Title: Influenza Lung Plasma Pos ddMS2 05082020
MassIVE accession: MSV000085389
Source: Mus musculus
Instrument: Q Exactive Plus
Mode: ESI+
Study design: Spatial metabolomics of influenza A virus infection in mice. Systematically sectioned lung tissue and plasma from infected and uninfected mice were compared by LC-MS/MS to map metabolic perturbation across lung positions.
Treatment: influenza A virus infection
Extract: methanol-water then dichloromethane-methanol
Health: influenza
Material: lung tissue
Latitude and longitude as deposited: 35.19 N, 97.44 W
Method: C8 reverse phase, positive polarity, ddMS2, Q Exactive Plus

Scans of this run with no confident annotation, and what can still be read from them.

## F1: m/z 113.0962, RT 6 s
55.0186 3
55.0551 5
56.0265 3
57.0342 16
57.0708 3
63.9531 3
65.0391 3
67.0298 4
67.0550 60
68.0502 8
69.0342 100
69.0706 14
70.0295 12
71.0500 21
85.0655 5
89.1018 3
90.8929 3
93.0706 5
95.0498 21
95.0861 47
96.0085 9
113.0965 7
C7H13O+; most likely C7H12O as [M+H]+. No structure assigned. Confidence 0.86.
Peaks:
- 55.0551 C4H7+
- 57.0342 C3H5O+
- 67.0550 C5H7+
- 69.0342 C4H5O+
- 69.0706 C5H9+
- 71.0500 C4H7O+
- 85.0655 C5H9O+
- 95.0861 C7H11+
- 113.0965 C7H13O+ (precursor)
Candidates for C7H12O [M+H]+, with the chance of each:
- 4-Heptenal, CCC=CCCC=O 0.26
- 2-methylcyclohexanone, CC1CCCCC1=O 0.07
- 1-Hepten-3-one, C=CC(=O)CCCC 0.05
- 1,6-Heptadien-4-ol, C=CCC(O)CC=C 0.03
- none of these 0.59

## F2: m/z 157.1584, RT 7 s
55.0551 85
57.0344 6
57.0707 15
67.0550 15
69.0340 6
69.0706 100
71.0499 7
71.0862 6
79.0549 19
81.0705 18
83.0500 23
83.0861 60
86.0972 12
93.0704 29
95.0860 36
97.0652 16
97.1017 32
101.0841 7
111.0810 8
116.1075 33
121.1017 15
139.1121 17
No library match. Formula: undetermined. By mass alone: 97.1017 C7H13+, 86.0972 C5H12N+, 83.0861 C6H11+, 71.0862 C5H11+, 71.0499 C4H7O+, 69.0706 C5H9+, 57.0707 C4H9+, 57.0344 C3H5O+, 55.0551 C4H7+.

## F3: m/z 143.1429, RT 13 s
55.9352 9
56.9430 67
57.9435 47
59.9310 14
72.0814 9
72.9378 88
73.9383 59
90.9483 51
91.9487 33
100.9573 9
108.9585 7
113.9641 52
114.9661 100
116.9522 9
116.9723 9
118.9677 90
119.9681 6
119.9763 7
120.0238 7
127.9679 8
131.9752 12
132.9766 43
Reads as inorganic or metal-containing ion. Confidence 0.80.

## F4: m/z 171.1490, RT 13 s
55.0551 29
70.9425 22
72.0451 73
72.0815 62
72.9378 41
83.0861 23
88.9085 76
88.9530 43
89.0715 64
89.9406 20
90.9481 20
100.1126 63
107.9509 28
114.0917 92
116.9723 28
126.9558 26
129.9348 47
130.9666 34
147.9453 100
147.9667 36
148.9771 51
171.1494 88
Tentative composition C9H19N2O+. This scan alone may not settle the call. Much of the strong signal is not assigned to this ion.

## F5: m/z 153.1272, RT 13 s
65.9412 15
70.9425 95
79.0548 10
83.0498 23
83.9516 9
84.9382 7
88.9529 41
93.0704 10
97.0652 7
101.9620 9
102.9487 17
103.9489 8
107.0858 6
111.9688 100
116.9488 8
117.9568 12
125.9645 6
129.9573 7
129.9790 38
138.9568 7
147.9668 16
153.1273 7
The ion is C10H17O+. Much of the strong signal is not assigned to this ion.

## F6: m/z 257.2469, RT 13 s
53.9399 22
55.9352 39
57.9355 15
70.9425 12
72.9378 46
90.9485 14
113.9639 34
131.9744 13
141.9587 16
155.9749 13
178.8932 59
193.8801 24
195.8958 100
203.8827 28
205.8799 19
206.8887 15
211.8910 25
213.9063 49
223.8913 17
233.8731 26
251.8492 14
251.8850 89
Reads as inorganic or metal-containing ion. Confidence 0.80.

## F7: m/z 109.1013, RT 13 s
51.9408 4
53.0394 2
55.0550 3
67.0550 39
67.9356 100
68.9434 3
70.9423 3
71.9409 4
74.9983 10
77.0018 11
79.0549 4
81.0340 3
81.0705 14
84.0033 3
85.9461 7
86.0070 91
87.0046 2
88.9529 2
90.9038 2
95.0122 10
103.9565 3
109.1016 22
The ion is C8H13+. This scan alone may not settle the call. Much of the strong signal is not assigned to this ion.

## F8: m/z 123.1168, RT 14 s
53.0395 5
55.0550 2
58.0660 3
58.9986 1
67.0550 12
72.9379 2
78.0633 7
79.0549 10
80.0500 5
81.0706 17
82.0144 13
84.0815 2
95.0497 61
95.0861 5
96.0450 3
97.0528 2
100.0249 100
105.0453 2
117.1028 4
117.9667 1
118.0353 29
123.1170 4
Tentative composition C9H15+. Much of the strong signal is not assigned to this ion.
